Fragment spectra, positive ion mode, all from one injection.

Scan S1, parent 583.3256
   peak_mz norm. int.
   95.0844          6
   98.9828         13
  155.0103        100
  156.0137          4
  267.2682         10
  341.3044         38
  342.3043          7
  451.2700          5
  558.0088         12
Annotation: Probably LPI 18:0, C27H53O12P, as [M+H-H2O]+. (p = 0.76). RT 6.9 min.
Assigned peaks: 95.0844 C7H11+; 98.9828 H4O4P+; 155.0103 C3H8O5P+; 267.2682 C18H35O+; 341.3044 C21H41O3+

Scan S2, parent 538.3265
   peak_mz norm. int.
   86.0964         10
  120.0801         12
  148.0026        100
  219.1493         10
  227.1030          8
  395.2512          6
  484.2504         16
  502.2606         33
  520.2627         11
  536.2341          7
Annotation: By mass alone: 120.0801 C8H10N+, 86.0964 C5H12N+. RT 4.0 min.

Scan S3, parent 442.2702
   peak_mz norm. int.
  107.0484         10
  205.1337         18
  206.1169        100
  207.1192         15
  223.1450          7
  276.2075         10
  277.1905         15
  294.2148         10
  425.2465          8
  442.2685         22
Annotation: Ion C25H36N3O4+, likely [M+H]+ of C25H35N3O4; structure open. Likely class: Phenols. This scan alone may not settle the call. (p = 0.78). RT 3.1 min.
Chance of each structure for C25H35N3O4 [M+H]+: NCCCCN(CCCNC(=O)CCc1ccc(O)cc1)C(=O)CCc1ccc(O)cc1 (in silico) 11%; O=C(CCc1ccc(O)cc1)NCCCCNCCCNC(=O)CCc1ccc(O)cc1 (in silico) 4%; not listed 85%
Assigned peaks: 107.0484 C7H7O+; 206.1169 C12H16NO2+; 276.2075 C18H28O2+•; 277.1905 C16H25N2O2+; 442.2685 precursor

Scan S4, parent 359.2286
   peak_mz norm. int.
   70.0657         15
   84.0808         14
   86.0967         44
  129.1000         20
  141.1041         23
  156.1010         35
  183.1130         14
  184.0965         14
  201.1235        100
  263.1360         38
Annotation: [M+H]+ of C16H30N4O5; a weak lead is Asn-Ile-Leu, CCC(C)C(NC(=O)C(N)CC(N)=O)C(=O)NC(CC(C)C)C(=O)O or something close to it. Likely class: Polypeptides. (p = 0.52). RT 3.1 min.
Assigned peaks: 70.0657 C4H8N+; 84.0808 C5H10N+; 86.0967 C5H12N+; 156.1010 C8H14NO2+; 183.1130 C9H15N2O2+; 184.0965 C9H14NO3+; 201.1235 C9H17N2O3+

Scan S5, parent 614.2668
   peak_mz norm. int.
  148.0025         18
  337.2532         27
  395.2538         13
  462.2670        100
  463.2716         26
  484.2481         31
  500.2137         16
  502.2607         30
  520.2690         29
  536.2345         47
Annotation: Tentative composition C26H48NO11S2+. Another ion of the same compound would help confirm this. (p = 0.76). RT 3.9 min.
Assigned peaks: 337.2532 C21H37OS+; 484.2481 C25H40O7S+•; 520.2690 C25H44O9S+•; 536.2345 C24H42NO8S2+

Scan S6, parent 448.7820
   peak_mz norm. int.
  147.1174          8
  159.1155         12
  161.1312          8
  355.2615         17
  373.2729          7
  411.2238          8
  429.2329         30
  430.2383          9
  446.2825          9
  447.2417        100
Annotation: By mass alone: 161.1312 C12H17+, 159.1155 C12H15+. RT 5.0 min.

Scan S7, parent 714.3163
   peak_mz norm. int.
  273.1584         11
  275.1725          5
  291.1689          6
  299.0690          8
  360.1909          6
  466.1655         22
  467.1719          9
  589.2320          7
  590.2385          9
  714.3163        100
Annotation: Candidate ion formulas, none certain: C43H44N3O7+ 0.49. RT 4.4 min.

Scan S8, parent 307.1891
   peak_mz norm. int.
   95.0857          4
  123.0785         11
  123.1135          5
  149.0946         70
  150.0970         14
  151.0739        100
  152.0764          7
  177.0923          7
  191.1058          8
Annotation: Ion C18H27O4+, likely [M+H]+ of C18H26O4; structure open. This scan alone may not settle the call. (p = 0.74). RT 5.5 min.
Chance of each structure for C18H26O4 [M+H]+: 5'-Carboxy-gamma-chromanol, Cc1c(O)cc2c(c1C)OC(C)(CCCC(C)C(=O)O)CC2 34%; not listed 66%
Assigned peaks: 95.0857 C7H11+; 149.0946 C10H13O+; 151.0739 C9H11O2+; 191.1058 C12H15O2+

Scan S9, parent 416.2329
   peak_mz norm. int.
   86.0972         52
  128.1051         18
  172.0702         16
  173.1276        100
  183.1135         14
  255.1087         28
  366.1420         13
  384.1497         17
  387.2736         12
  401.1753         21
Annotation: By mass alone: 173.1276 C8H17N2O2+, 172.0702 C6H10N3O3+. RT 3.1 min.

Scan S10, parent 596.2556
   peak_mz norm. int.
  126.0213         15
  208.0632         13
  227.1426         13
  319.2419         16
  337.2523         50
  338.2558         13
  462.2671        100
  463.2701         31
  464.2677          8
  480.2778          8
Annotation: [M+H]+ of C26H45NO10S2; a weak lead is 3-Sulfocholyltaurine, CC(CCC(=O)NCCS(=O)(=O)O)C1CCC2C3C(O)CC4CC(OS(=O)(=O)O)CCC4(C)C3CC(O)C12C or something close to it. (p = 0.53). RT 3.8 min.
Chance of each structure for C26H45NO10S2 [M+H]+: 3-Sulfocholyltaurine, CC(CCC(=O)NCCS(=O)(=O)O)C1CCC2C3C(O)CC4CC(OS(=O)(=O)O)CCC4(C)C3CC(O)C12C 40%; CC(CCC(=O)NCCS(=O)(=O)O)C1CCC2C3C(OS(=O)(=O)O)CC4CC(O)CCC4(C)C3CC(O)C12C 13%; CC(CCC(=O)NCCS(=O)(=O)O)C1CCC2C3C(OS(=O)(=O)O)C(O)C4CC(O)CCC4(C)C3CCC12C 6%; not listed 41%
Assigned peaks: 126.0213 C2H8NO3S+; 208.0632 C7H14NO4S+; 227.1426 C16H19O+; 319.2419 C24H31+; 337.2523 C24H33O+; 464.2677 C22H42NO7S+

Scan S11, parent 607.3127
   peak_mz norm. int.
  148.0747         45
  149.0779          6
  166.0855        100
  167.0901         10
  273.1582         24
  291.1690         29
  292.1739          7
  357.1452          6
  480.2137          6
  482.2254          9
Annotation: Ion C33H43N4O7+, likely [M+H]+ of C33H42N4O7; structure open. (p = 0.71). RT 4.8 min.
Assigned peaks: 148.0747 C9H10NO+; 166.0855 C9H12NO2+; 273.1582 C16H21N2O2+; 291.1690 C16H23N2O3+; 480.2137 C31H30NO4+; 482.2254 C26H32N3O6+

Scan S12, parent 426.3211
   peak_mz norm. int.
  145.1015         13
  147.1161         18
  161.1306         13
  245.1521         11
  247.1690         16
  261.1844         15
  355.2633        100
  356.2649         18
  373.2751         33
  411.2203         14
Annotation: Ion formula C24H44NO5+; adduct and structure open. This scan alone may not settle the call. RT 5.2 min.

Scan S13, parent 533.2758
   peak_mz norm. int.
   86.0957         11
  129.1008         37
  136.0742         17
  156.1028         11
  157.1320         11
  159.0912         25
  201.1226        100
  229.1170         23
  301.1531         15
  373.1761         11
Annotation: By mass alone: 159.0912 C10H11N2+, 86.0957 C5H12N+. Often a marker: 159.0912 (tryptophan immonium); isomers are possible. RT 3.4 min.

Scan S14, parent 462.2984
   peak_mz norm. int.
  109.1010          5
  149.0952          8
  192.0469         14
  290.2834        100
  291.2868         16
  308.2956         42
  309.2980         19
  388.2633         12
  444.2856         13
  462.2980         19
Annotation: Probably LPE O-18:3, C23H44NO6P, as [M+H]+. (p = 0.87). RT 6.4 min.
Assigned peaks: 109.1010 C8H13+; 149.0952 C10H13O+; 290.2834 C20H36N+; 444.2856 C23H43NO5P+; 462.2980 precursor

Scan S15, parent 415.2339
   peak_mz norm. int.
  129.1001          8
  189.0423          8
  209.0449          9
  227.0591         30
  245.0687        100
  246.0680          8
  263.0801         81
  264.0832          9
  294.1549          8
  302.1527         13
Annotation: Ion formula C22H31N4O4+; adduct and structure open. This scan alone may not settle the call. RT 3.5 min.

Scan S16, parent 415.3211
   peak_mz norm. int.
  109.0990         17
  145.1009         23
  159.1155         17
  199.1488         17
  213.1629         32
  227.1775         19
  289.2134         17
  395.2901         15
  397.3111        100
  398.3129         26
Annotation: Ion formula C27H43O3+; adduct and structure open. This scan alone may not settle the call. RT 5.3 min.

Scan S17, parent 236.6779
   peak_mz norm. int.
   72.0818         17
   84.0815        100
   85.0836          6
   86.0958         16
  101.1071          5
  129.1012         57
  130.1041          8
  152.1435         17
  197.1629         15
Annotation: Unknown. RT 3.1 min.

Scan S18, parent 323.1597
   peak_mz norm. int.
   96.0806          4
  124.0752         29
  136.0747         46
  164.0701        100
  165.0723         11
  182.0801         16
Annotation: Tentative composition C16H23N2O5+. (p = 0.51). RT 3.2 min.
Assigned peaks: 96.0806 C6H10N+; 124.0752 C7H10NO+; 136.0747 C8H10NO+; 164.0701 C9H10NO2+; 182.0801 C9H12NO3+

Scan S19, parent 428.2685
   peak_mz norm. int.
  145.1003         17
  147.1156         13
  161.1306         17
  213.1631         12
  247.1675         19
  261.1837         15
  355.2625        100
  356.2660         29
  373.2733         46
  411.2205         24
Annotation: By mass alone: 147.1156 C11H15+, 145.1003 C11H13+. RT 5.2 min.

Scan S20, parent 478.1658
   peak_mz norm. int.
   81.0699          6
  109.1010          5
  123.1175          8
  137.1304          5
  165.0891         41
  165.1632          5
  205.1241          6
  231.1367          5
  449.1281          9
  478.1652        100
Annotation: By mass alone: 165.1632 C12H21+, 109.1010 C8H13+, 81.0699 C6H9+. RT 6.8 min.

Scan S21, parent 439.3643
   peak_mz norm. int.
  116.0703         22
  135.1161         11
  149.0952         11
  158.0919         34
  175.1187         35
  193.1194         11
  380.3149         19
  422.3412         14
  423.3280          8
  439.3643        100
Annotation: Probably FA 18:1 amide of arginine, C24H46N4O3, as [M+H]+. (p = 0.86). RT 6.5 min.
Assigned peaks: 116.0703 C5H10NO2+; 135.1161 C10H15+; 149.0952 C10H13O+; 158.0919 C6H12N3O2+; 175.1187 C6H15N4O2+; 193.1194 C10H15N3O+•; 380.3149 C23H42NO3+; 439.3643 precursor

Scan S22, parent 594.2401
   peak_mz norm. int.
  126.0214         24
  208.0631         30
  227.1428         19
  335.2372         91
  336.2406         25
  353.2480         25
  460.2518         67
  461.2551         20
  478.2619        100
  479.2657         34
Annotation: Ion C26H44NO10S2+, likely [M+H]+ of C26H43NO10S2; structure open. (p = 0.86). RT 3.8 min.
Chance of each structure for C26H43NO10S2 [M+H]+: CC(CCC(=O)NCCS(=O)(=O)O)C1CCC2C3C(=O)CC4CC(OS(=O)(=O)O)CCC4(C)C3CC(O)C12C (in silico) 4%; CC(CCC(=O)NCCS(=O)(=O)O)C1CCC2C3C(OS(=O)(=O)O)CC4CC(=O)CCC4(C)C3CC(O)C12C (in silico) 3%; CC(CCC(=O)NCCS(=O)(=O)O)C1CCC2C3C(O)CC4CC(=O)CCC4(C)C3CC(OS(=O)(=O)O)C12C (in silico) 3%; not listed 90%
Assigned peaks: 126.0214 C2H8NO3S+; 208.0631 C7H14NO4S+; 227.1428 C16H19O+; 353.2480 C21H37O2S+

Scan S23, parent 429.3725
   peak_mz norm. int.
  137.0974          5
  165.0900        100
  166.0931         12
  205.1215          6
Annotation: Ion C29H49O2+, likely [M+H]+ of C29H48O2; structure open. (p = 0.85). RT 7.4 min.
Chance of each structure for C29H48O2 [M+H]+: Cc1c(C)c2c(c(C)c1O)CCC(C)(C=CCC(C)CCCC(C)CCCC(C)C)O2 19%; Cc1c(C)c2c(c(C)c1O)CCC(C)(CCCC(C)CCCC(C)CCC1CC1C)O2 5%; C=C(C)C(CCC(C)CCCC(C)C)CCC1(C)CCc2c(C)c(O)c(C)c(C)c2O1 4%; CCCCCCCCCCCCCC=CCC1(C)CCc2c(C)c(O)c(C)c(C)c2O1 3%; not listed 69%
Assigned peaks: 165.0900 C10H13O2+; 205.1215 C13H17O2+

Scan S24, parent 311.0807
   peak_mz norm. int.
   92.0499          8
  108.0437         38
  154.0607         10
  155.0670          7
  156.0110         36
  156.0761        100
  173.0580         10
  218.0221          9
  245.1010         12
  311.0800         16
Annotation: Likely Sulfadimethoxine, COc1cc(NS(=O)(=O)c2ccc(N)cc2)nc(OC)n1 (C12H14N4O4S, [M+H]+). (p = 0.79). RT 3.9 min.
Chance of each structure for C12H14N4O4S [M+H]+: Sulfadimethoxine, COc1cc(NS(=O)(=O)c2ccc(N)cc2)nc(OC)n1 79%; sulphamoprine, COc1cc(OC)nc(NS(=O)(=O)c2ccc(N)cc2)n1 9%; Sulfadoxine, COc1ncnc(NS(=O)(=O)c2ccc(N)cc2)c1OC 5%; not listed 7%
Assigned peaks: 92.0499 C6H6N+ (*c1ccc(N)cc1); 108.0437 C6H6NO+; 154.0607 C6H8N3O2+ (*Nc1cc(OC)nc(OC)n1); 156.0110 C6H6NO2S+ (*S(=O)(=O)c1ccc(N)cc1); 156.0761 C6H10N3O2+ (*Nc1cc(OC)nc(OC)n1); 218.0221 C6H8N3O4S+ (*S(=O)(=O)Nc1cc(OC)nc(OC)n1); 311.0800 precursor

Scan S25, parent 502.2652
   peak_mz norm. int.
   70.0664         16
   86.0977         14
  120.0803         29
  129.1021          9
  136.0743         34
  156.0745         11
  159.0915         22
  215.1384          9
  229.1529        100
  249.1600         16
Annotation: By mass alone: 159.0915 C10H11N2+, 129.1021 C6H13N2O+, 120.0803 C8H10N+. Often a marker: 159.0915 (tryptophan immonium), 120.0803 (phenylalanine immonium); isomers are possible. RT 3.4 min.

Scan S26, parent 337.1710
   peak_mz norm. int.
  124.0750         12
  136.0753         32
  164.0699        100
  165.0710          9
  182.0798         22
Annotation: By mass alone: 136.0753 C8H10NO+, 124.0750 C7H10NO+. Often a marker: 136.0753 (tyrosine immonium); isomers are possible. RT 3.5 min.

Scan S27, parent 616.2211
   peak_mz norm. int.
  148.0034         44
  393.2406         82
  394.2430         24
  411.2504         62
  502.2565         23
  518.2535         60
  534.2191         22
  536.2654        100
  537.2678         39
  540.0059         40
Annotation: Ion C26H43NNaO10S2+, likely [M+Na]+ of C26H43NO10S2; structure open. (p = 0.96). RT 3.8 min.
Assigned peaks: 148.0034 C2H7NNaO3S+; 393.2406 C21H38NaO3S+; 411.2504 C24H36NaO4+; 518.2535 C26H41NNaO6S+; 534.2191 C24H40NO8S2+

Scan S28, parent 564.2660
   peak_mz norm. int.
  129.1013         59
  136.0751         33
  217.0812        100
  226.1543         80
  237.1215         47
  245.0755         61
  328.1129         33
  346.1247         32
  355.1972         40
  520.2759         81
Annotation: Losses from the precursor: CO2 to 520.2759. By mass alone: 136.0751 C8H10NO+. Often a marker: 136.0751 (tyrosine immonium); isomers are possible. RT 3.3 min.

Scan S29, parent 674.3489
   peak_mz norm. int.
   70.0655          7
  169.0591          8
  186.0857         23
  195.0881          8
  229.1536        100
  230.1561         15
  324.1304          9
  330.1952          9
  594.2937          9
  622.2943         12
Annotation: Tentative composition C32H48N7O9+. Another ion of the same compound would help confirm this. (p = 0.73). RT 3.4 min.
Assigned peaks: 70.0655 C4H8N+; 186.0857 C7H12N3O3+; 229.1536 C11H21N2O3+; 330.1952 C22H24N3+; 622.2943 C31H40N7O7+

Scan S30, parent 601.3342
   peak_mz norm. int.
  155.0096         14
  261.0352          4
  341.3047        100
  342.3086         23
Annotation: Probably LPI 18:0, C27H53O12P, as [M+H]+. (p = 0.78). RT 6.9 min.
Assigned peaks: 155.0096 C3H8O5P+; 261.0352 C6H14O9P+; 341.3047 C21H41O3+

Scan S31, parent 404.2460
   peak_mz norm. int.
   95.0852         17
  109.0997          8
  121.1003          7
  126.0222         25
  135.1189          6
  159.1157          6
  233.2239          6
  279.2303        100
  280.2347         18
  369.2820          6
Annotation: Tentatively the lipid FA 18:2;O amide of taurine (C20H37NO5S, [M+H]+). (p = 0.66). RT 5.8 min.
Assigned peaks: 95.0852 C7H11+; 121.1003 C9H13+; 126.0222 C2H8NO3S+; 159.1157 C12H15+; 279.2303 C18H31O2+

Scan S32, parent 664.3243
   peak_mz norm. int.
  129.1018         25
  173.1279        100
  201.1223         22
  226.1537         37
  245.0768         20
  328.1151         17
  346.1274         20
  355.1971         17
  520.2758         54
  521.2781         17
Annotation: By mass alone: 173.1279 C8H17N2O2+, 129.1018 C6H13N2O+. RT 3.4 min.

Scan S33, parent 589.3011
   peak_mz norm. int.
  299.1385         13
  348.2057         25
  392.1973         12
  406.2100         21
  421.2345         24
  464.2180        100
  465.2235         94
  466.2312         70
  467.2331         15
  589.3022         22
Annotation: Ion C33H41N4O6+, likely [M+H]+ of C33H40N4O6; structure open. Likely class: Tetrapyrroles and derivatives. (p = 0.87). RT 4.6 min.
Chance of each structure for C33H40N4O6 [M+H]+: CC=C1C(=CC2=NC(=Cc3[nH]c(CC4NC(=O)C(CC)=C4C)c(C)c3CCC(=O)O)C(CCC(=O)O)=C2C)NC(=O)C1C (in silico) 13%; not listed 87%
Assigned peaks: 299.1385 C17H19N2O3+; 348.2057 C22H26N3O+; 406.2100 C24H28N3O3+; 421.2345 C27H33O4+; 466.2312 C26H32N3O5+; 589.3022 precursor

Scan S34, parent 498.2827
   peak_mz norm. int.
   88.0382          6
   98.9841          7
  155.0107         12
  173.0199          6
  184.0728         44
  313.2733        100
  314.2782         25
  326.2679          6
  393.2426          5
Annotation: Probably LPS 16:0, C22H44NO9P, as [M+H]+. (p = 0.74). RT 6.4 min.
Assigned peaks: 88.0382 C3H6NO2+; 98.9841 H4O4P+; 155.0107 C3H8O5P+; 173.0199 C3H10O6P+; 184.0728 C5H15NO4P+; 313.2733 C19H37O3+; 326.2679 C19H36NO3+

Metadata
Species: Mus musculus
Acquired on: impact
Method: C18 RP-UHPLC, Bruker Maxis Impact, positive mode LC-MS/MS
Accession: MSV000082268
